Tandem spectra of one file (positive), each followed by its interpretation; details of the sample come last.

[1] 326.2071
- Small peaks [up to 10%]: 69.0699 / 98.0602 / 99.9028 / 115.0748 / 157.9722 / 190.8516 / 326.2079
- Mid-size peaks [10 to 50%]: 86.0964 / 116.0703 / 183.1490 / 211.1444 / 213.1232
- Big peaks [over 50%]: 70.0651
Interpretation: Tentatively Ile-Pro-Pro, CCC(C)C(N)C(=O)N1CCCC1C(=O)N1CCCC1C(=O)O or a related isomer (C16H27N3O4, [M+H]+). Estimated probability 0.56. Retention 3.2 min.
Ranked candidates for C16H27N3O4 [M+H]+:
- Ile-Pro-Pro, CCC(C)C(N)C(=O)N1CCCC1C(=O)N1CCCC1C(=O)O (56%)
- Leu-Pro-Pro, CC(C)CC(N)C(=O)N1CCCC1C(=O)N1CCCC1C(=O)O (13%)
- none of these (31%)

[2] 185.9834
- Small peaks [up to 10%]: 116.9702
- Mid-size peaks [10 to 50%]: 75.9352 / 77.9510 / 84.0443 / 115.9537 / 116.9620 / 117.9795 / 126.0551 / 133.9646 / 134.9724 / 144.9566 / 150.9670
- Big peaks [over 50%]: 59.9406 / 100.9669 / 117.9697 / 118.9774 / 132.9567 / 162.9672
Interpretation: Likely inorganic or metal-containing ion. Estimated probability 0.80. Retention 3.2 min.

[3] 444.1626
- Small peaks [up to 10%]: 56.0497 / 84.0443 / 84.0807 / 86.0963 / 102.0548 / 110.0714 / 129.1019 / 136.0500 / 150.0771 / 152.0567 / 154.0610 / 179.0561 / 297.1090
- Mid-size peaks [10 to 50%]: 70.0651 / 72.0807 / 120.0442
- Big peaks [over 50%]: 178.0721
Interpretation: [M+H]+ of C19H21N7O6, probably Dihydrofolic acid, Nc1nc(=O)c2c([nH]1)NCC(CNc1ccc(C(=O)NC(CCC(=O)O)C(=O)O)cc1)=N2. Likely class: Carboxylic acids and derivatives. Estimated probability 0.70. Retention 3.2 min.
Ranked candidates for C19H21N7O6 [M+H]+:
- Dihydrofolic acid, Nc1nc(=O)c2c([nH]1)NCC(CNc1ccc(C(=O)NC(CCC(=O)O)C(=O)O)cc1)=N2 (70%)
- none of these (30%)

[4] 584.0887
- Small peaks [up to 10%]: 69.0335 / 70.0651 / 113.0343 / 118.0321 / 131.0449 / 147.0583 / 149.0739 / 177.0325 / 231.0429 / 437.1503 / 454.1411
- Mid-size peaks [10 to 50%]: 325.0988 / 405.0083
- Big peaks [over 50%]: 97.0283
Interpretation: Tentatively Uridine diphosphate glucose, O=c1nc(O)ccn1C1OC(COP(=O)(O)OP(=O)(O)OC2OC(CO)C(O)C(O)C2O)C(O)C1O or a related isomer (C15H24N2O17P2, [M+NH4]+). Estimated probability 0.51. Retention 3.2 min.
Ranked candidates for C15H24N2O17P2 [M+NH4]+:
- Uridine diphosphate glucose, O=c1nc(O)ccn1C1OC(COP(=O)(O)OP(=O)(O)OC2OC(CO)C(O)C(O)C2O)C(O)C1O (51%)
- none of these (49%)

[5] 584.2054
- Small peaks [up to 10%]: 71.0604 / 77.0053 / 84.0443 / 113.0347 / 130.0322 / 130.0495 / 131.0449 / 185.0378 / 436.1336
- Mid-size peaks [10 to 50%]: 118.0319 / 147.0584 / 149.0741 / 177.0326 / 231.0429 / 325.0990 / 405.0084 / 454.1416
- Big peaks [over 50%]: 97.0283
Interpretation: Likely formula C21H37N5O10S2 ([M+H]+, ion C21H38N5O10S2+). This scan alone may not settle the call. Estimated probability 0.84. Retention 3.3 min.
Ranked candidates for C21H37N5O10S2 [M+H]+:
- CC(C)(CO)C(O)C(=O)NCCC(=O)NCCSSCC(NC(=O)CCC(N)C(=O)O)C(=O)NCC(=O)O (in silico) (16%)
- none of these (84%)

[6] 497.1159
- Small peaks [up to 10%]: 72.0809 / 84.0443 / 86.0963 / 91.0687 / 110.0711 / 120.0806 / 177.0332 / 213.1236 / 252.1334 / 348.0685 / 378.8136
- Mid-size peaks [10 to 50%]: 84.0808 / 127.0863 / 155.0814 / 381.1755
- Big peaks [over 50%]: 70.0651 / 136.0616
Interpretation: Ion formula probably C19H26KN2O11+. Another ion of the same compound would help confirm this. Estimated probability 0.55. Retention 3.3 min.

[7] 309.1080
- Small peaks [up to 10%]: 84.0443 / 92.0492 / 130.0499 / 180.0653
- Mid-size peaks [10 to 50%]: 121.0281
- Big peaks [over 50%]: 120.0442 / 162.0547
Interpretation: [M+H]+ of C14H16N2O6, probably 2-[(4-acetamidobenzoyl)amino]pentanedioic acid, CC(=O)Nc1ccc(C(=O)NC(CCC(=O)O)C(=O)O)cc1. Estimated probability 0.75. Retention 3.3 min.
Ranked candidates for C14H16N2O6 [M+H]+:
- 2-[(4-acetamidobenzoyl)amino]pentanedioic acid, CC(=O)Nc1ccc(C(=O)NC(CCC(=O)O)C(=O)O)cc1 (75%)
- none of these (25%)

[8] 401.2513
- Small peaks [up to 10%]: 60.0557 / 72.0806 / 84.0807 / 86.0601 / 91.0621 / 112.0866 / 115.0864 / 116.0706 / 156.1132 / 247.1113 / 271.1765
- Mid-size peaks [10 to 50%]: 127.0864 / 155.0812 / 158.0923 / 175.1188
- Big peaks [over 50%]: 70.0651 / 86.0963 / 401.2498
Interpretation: Ion formula probably C17H33N6O5+. Estimated probability 0.57. Retention 3.3 min.

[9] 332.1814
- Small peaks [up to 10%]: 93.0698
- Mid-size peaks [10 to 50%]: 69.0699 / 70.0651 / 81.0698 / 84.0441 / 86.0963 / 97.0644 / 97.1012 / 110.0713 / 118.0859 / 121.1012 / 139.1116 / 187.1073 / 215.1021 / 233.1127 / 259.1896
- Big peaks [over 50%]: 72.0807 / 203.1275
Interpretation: Likely formula C14H25N3O6 ([M+H]+, ion C14H26N3O6+). Estimated probability 0.88. Retention 3.3 min.
Ranked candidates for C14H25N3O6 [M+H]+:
- Val-Asp-Val, CC(C)C(N)C(=O)NC(CC(=O)O)C(=O)NC(C(=O)O)C(C)C (18%)
- none of these (82%)

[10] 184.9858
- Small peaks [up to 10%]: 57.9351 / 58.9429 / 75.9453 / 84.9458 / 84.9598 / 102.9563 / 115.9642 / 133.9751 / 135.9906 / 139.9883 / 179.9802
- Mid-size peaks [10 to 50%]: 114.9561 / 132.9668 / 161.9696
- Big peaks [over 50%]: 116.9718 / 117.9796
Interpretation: Likely inorganic or metal-containing ion. Estimated probability 0.80. Retention 3.4 min.

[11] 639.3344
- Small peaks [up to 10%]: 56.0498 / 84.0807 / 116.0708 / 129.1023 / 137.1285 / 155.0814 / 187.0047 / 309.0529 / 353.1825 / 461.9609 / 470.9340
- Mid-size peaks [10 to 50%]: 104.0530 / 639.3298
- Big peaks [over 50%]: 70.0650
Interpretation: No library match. No formula scored well. Small ions: 84.0807 C5H10N+, 70.0650 C4H8N+, 56.0498 C3H6N+. Retention 3.4 min.

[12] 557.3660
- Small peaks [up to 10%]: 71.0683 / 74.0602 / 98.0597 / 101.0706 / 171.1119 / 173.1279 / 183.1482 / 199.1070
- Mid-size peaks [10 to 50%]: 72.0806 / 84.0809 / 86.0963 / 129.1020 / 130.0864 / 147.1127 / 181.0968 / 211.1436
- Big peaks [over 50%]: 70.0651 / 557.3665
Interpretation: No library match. No formula scored well. Small ions: 129.1020 C6H13N2O+, 84.0809 C5H10N+, 70.0651 C4H8N+. Retention 3.4 min.

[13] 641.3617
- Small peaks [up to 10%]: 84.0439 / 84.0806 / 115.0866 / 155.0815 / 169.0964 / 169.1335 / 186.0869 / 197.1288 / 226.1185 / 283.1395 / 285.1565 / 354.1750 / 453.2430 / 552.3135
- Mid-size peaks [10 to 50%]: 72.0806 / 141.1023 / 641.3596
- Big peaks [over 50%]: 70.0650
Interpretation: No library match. No formula scored well. Small ions: 141.1023 C7H13N2O+, 72.0806 C4H10N+, 70.0650 C4H8N+. Retention 3.4 min.

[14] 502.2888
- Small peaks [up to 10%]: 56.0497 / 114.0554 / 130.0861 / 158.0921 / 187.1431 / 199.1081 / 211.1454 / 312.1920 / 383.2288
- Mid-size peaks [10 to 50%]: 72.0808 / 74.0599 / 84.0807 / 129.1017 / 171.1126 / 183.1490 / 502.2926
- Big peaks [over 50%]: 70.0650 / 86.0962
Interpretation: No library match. No formula scored well. Small ions: 86.0962 C5H12N+, 84.0807 C5H10N+, 70.0650 C4H8N+. Retention 3.4 min.

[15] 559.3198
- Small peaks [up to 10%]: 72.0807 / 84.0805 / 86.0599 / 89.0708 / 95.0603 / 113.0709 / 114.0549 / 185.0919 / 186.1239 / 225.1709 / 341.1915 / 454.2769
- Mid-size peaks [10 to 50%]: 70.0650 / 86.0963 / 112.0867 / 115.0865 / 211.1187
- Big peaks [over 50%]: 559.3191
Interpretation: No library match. No formula scored well. Small ions: 115.0865 C5H11N2O+, 86.0963 C5H12N+, 70.0650 C4H8N+. Retention 3.4 min.

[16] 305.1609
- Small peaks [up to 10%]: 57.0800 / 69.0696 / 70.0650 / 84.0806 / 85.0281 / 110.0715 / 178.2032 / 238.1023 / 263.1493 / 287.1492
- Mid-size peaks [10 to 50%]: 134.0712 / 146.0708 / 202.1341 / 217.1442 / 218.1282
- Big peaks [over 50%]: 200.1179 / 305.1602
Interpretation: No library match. Candidate ion formulas, none certain: C15H21N4O3+ (89% of fragment height). If right, neutral C15H20N4O3, [M+H]+. Neutral losses: C2H2O to 263.1493. Small ions: 146.0708 C8H8N3+, 134.0712 C7H8N3+, 84.0806 C5H10N+. Retention 3.4 min.

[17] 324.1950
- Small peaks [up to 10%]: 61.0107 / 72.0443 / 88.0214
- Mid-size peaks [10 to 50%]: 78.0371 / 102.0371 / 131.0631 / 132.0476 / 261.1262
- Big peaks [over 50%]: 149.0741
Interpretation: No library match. Candidate ion formulas, none certain: C13H30N3O4S+ (94% of fragment height). If right, neutral C13H29N3O4S, [M+H]+. Small ions: 72.0443 C3H6NO+. Retention 3.5 min.

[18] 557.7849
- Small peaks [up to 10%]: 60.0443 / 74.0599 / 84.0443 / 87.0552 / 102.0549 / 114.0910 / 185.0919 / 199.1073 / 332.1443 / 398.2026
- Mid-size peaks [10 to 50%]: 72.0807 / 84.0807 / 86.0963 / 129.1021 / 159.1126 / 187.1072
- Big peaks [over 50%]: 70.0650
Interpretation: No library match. No formula scored well. Small ions: 159.1126 C7H15N2O2+, 129.1021 C6H13N2O+, 70.0650 C4H8N+. Retention 3.5 min.

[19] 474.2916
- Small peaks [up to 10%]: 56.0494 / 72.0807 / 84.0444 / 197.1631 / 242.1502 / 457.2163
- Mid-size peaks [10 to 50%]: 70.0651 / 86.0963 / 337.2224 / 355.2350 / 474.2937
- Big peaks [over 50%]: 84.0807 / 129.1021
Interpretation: Ion formula probably C21H40N5O7+. Another ion of the same compound would help confirm this. Estimated probability 0.84. Retention 3.5 min.

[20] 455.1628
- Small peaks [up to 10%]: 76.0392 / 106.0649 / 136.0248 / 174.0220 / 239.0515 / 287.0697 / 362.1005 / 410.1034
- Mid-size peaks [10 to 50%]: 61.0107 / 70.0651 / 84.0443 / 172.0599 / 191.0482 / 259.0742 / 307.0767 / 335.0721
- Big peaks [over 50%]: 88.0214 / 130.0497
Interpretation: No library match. Candidate ion formulas, none certain: C24H27N2O5S+ (91% of fragment height). Small ions: 130.0497 C5H8NO3+, 84.0443 C4H6NO+, 70.0651 C4H8N+. Retention 3.5 min.

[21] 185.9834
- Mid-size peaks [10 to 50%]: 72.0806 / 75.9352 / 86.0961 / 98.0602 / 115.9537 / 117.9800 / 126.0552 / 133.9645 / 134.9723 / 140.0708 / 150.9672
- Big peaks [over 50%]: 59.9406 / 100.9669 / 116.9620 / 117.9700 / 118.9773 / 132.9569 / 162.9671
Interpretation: Likely inorganic or metal-containing ion. Estimated probability 0.80. Retention 3.6 min.

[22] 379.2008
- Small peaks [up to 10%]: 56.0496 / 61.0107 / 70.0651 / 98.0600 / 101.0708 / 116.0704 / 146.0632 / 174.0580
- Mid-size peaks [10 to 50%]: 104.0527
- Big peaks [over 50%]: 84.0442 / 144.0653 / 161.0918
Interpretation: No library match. Candidate ion formulas, none certain: C23H27N2O3+ (69% of fragment height). If right, neutral C23H26N2O3, [M+H]+. Small ions: 161.0918 C6H13N2O3+, 144.0653 C6H10NO3+, 84.0442 C4H6NO+. Retention 3.6 min.

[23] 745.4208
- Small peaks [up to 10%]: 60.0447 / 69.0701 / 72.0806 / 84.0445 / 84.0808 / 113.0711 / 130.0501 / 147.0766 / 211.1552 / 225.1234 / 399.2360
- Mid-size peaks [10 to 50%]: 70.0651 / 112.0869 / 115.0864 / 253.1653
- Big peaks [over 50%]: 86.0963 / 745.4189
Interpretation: Ion formula probably C31H57N10O11+. Estimated probability 0.57. Retention 3.7 min.

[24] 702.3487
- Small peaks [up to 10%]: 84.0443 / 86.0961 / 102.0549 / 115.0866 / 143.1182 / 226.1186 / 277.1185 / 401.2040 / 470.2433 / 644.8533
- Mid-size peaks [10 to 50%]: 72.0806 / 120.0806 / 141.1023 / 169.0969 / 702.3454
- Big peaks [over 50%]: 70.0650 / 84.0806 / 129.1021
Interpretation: Likely formula C30H51N7O10S ([M+H]+, ion C30H52N7O10S+). Estimated probability 0.87. Retention 3.7 min.

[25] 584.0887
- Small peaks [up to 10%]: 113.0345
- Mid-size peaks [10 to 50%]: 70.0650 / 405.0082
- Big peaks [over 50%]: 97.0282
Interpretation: Tentatively Uridine diphosphate glucose, O=c1nc(O)ccn1C1OC(COP(=O)(O)OP(=O)(O)OC2OC(CO)C(O)C(O)C2O)C(O)C1O or a related isomer (C15H24N2O17P2, [M+NH4]+). Likely class: Pyrimidine nucleotides. Estimated probability 0.59. Retention 3.7 min.
Ranked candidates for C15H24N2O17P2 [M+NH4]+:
- Uridine diphosphate glucose, O=c1nc(O)ccn1C1OC(COP(=O)(O)OP(=O)(O)OC2OC(CO)C(O)C(O)C2O)C(O)C1O (59%)
- O=c1ccn(C2OC(COP(=O)(OC3OC(CO)C(O)C(O)C3O)OP(=O)(O)O)C(O)C2O)c(=O)[nH]1 (3%)
- none of these (38%)

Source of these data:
Species: Mus musculus
Mass spectrometer: Q Exactive
Genotype: wild type
Material: liver
Extract: 70% methanol
Dataset: BAAT knockout mouse metabolome
Tags: Mouse, bile acid, BAAT
